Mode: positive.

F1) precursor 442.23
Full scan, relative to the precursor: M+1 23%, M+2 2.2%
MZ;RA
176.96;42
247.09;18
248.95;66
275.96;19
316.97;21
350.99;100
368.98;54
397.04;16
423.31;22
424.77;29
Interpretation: Tentative composition C19H32N5O7+. The call may need more than this one scan. Observed at 1767 s. CE 35.

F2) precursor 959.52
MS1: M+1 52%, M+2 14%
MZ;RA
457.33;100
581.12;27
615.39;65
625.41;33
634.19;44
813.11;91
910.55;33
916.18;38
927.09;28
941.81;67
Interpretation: Tentative composition C48H79O19+. The call may need more than this one scan. Observed at 1829 s. CE 35.

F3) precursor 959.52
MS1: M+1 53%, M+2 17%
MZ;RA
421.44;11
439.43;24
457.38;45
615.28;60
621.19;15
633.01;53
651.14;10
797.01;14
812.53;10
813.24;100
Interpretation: Tentative composition C48H79O19+. The call may need more than this one scan. Observed at 1818 s. CE 35.

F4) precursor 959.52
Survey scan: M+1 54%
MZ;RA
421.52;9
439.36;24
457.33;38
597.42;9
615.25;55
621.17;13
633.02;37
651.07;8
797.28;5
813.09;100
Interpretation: Tentative composition C48H79O19+. The call may need more than this one scan. Observed at 1825 s. CE 35.

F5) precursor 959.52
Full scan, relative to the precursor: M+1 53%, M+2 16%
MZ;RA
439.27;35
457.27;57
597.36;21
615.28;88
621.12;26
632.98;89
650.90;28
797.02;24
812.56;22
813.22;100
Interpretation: Tentative composition C48H79O19+. The call may need more than this one scan. Observed at 1816 s. CE 35.

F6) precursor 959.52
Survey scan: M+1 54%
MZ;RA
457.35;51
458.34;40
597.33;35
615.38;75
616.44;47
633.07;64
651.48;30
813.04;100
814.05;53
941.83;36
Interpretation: Tentative composition C48H79O19+. The call may need more than this one scan. Observed at 1821 s. CE 35.

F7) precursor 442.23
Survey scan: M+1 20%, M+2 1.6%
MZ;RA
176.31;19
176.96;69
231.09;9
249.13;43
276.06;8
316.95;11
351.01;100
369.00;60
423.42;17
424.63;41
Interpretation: Tentative composition C19H32N5O7+. The call may need more than this one scan. Observed at 1762 s. CE 35.

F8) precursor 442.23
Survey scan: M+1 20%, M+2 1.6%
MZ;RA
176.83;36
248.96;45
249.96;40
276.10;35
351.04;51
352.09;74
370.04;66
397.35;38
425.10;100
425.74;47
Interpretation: Tentative composition C19H32N5O7+. The call may need more than this one scan. Observed at 1764 s. CE 35.

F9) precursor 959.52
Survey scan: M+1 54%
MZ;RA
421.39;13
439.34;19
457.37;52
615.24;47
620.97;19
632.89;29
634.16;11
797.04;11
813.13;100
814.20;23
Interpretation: Tentative composition C48H79O19+. The call may need more than this one scan. Observed at 1823 s. CE 35.

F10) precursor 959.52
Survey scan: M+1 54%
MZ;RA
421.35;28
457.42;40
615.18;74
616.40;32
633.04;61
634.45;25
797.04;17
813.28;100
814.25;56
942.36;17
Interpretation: Tentative composition C48H79O19+. The call may need more than this one scan. Observed at 1825 s. CE 35.

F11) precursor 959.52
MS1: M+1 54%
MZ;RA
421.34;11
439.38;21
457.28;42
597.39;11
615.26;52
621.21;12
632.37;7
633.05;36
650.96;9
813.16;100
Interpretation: Tentative composition C48H79O19+. The call may need more than this one scan. Observed at 1820 s. CE 35.

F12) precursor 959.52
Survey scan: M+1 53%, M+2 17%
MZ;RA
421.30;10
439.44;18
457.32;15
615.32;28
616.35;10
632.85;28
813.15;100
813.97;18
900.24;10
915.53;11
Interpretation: Tentative composition C48H79O19+. The call may need more than this one scan. Observed at 1819 s. CE 35.

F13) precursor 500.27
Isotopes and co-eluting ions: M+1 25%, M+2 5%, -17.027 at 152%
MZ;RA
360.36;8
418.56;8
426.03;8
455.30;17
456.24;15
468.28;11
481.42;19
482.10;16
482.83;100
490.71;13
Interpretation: Tentative composition C22H38N5O8+. The call may need more than this one scan. Observed at 1793 s. CE 35.

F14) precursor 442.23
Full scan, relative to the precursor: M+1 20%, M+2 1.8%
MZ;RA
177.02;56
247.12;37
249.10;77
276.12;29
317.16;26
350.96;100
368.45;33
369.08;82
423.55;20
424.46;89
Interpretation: Tentative composition C19H32N5O7+. The call may need more than this one scan. Observed at 1773 s. CE 35.

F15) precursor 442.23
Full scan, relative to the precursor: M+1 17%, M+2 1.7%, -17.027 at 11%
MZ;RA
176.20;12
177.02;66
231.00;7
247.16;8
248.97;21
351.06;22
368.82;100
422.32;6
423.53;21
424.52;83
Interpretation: Tentative composition C19H32N5O7+. The call may need more than this one scan. Observed at 1776 s. CE 35.

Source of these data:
Listed for the study as a whole: Medicago truncatula, blank sample
Mass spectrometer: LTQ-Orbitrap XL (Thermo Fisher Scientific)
This injection: cultivar: Jemalong A17; tissue: shoot; treatment: Unlabeled
Dataset: Medicago truncatula shoot metabolite analysis using stable isotopes
